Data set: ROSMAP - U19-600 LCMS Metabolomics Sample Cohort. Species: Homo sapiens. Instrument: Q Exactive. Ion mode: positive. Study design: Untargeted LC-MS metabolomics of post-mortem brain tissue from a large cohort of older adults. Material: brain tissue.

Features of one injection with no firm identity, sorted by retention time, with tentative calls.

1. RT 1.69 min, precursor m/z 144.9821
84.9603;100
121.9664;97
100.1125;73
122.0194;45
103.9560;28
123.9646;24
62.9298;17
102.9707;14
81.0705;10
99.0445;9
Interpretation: Likely inorganic or metal-containing ion. (p = 0.80)

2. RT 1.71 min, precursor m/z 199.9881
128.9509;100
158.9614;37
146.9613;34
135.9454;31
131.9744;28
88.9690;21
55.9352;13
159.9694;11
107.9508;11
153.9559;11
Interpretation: Likely inorganic or metal-containing ion. (p = 0.80)

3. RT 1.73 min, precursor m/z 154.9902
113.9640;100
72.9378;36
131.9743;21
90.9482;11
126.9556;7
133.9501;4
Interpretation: Likely inorganic or metal-containing ion. (p = 0.80)

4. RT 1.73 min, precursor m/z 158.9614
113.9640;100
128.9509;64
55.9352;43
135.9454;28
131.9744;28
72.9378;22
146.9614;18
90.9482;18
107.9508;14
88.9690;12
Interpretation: Likely inorganic or metal-containing ion. (p = 0.80)

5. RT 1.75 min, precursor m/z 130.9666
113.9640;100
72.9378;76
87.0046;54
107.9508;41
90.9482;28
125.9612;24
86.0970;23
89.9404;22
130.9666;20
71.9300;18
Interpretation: Probably not a sample metabolite as such: iron adduct ion, FeC2H5NO2+. (p = 0.97)

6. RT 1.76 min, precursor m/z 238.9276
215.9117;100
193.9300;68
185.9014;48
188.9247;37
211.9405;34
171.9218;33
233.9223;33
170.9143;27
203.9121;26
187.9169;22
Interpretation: Likely inorganic or metal-containing ion. (p = 0.80)

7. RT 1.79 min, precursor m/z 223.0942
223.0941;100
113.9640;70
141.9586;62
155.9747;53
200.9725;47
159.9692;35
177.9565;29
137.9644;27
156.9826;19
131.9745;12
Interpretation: Ion formula C10H16NaO4+; adduct and structure open. Another ion of the same compound would help confirm this. Some main peaks are unassigned, so the spectrum may be mixed.

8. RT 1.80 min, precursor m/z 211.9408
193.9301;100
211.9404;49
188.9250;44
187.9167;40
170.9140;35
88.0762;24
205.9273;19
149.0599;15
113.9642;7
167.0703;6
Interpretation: Likely inorganic or metal-containing ion. (p = 0.80)

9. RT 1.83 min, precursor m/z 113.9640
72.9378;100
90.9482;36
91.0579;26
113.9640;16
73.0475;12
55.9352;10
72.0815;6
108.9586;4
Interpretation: Probably not a sample metabolite as such: iron adduct ion, FeC2H4NO+. (p = 0.97)

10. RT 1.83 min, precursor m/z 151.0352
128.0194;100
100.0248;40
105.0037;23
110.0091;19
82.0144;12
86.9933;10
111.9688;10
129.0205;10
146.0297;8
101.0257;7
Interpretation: Probably not a sample metabolite as such: magnesium adduct ion, MgC5H7N2O2+. (p = 0.79)

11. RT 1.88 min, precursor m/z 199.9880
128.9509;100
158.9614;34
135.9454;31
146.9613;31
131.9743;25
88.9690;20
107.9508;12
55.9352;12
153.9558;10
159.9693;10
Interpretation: Likely inorganic or metal-containing ion. (p = 0.80)

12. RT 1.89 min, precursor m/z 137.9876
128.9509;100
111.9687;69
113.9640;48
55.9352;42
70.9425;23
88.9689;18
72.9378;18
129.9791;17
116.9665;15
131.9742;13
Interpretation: Likely inorganic or metal-containing ion. (p = 0.80)

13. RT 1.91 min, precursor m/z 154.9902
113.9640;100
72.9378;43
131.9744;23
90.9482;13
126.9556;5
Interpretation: Likely inorganic or metal-containing ion. (p = 0.80)

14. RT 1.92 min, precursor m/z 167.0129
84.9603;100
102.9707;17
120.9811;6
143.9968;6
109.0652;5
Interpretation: Likely inorganic or metal-containing ion. (p = 0.80)

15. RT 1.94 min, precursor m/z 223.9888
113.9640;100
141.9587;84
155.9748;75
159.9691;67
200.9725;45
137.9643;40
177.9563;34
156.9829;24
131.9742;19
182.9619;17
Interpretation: Likely inorganic or metal-containing ion. (p = 0.80)

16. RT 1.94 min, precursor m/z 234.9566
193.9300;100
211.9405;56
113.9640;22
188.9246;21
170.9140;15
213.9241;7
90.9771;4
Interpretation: Likely inorganic or metal-containing ion. (p = 0.80)

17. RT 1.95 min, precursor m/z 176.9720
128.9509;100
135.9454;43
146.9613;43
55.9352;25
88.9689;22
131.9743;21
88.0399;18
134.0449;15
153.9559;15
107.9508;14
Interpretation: Likely inorganic or metal-containing ion. (p = 0.80)

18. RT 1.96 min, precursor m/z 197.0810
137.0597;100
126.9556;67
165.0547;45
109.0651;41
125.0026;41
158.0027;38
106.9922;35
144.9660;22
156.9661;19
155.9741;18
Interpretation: Ion formula C10H13O4+; adduct and structure open. Some main peaks are unassigned, so the spectrum may be mixed.

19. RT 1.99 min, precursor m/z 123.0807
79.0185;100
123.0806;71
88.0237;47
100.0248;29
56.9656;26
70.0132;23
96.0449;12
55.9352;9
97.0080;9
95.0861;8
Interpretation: C8H11O+; most likely C8H10O as [M+H]+. No structure assigned.

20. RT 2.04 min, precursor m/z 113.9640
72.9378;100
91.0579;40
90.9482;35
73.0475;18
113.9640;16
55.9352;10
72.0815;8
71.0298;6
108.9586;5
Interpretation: Probably not a sample metabolite as such: iron adduct ion, FeC2H4NO+. (p = 0.97)

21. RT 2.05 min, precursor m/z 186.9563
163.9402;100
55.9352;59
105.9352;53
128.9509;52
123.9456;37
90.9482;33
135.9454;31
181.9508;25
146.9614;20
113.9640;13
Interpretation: Likely inorganic or metal-containing ion. (p = 0.80)

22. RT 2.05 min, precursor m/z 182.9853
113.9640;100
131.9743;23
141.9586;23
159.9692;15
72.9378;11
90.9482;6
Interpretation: Likely inorganic or metal-containing ion. (p = 0.80)

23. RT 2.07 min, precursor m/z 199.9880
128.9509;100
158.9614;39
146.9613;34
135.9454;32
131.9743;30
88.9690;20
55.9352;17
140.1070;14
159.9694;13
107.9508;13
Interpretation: Likely inorganic or metal-containing ion. (p = 0.80)

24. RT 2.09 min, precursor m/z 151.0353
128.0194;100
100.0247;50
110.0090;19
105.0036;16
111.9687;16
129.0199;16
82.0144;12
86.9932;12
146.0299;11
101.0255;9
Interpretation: Probably not a sample metabolite as such: magnesium adduct ion, MgC5H7N2O2+. (p = 0.79)

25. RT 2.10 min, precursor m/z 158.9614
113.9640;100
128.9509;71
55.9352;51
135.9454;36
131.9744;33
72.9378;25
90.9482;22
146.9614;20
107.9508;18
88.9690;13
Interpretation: Likely inorganic or metal-containing ion. (p = 0.80)

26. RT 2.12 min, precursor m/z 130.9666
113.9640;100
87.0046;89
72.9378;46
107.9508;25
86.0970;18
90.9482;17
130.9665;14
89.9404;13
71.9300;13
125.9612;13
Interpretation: Probably not a sample metabolite as such: iron adduct ion, FeC2H5NO2+. (p = 0.97)

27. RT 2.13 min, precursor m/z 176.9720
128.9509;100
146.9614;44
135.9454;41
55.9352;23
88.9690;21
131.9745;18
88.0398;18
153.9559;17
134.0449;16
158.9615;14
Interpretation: Likely inorganic or metal-containing ion. (p = 0.80)

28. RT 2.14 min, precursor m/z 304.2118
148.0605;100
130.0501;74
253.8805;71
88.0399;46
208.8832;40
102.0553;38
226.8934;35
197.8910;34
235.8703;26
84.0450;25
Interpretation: Tentative composition C15H30NO5+. This scan alone may not settle the call. (p = 0.76).
Peak assignments: 84.0450 C4H6NO+; 88.0399 C3H6NO2+; 102.0553 C4H8NO2+; 130.0501 C5H8NO3+; 148.0605 C5H10NO4+

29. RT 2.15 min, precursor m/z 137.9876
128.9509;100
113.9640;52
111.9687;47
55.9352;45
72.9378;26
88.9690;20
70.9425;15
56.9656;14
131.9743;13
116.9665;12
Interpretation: Likely inorganic or metal-containing ion. (p = 0.80)

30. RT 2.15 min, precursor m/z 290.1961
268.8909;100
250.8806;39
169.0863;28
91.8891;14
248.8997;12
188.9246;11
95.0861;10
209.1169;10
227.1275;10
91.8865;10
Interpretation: Ion formula C14H28NO5+; adduct and structure open. This scan alone may not settle the call. Some main peaks are unassigned, so the spectrum may be mixed.
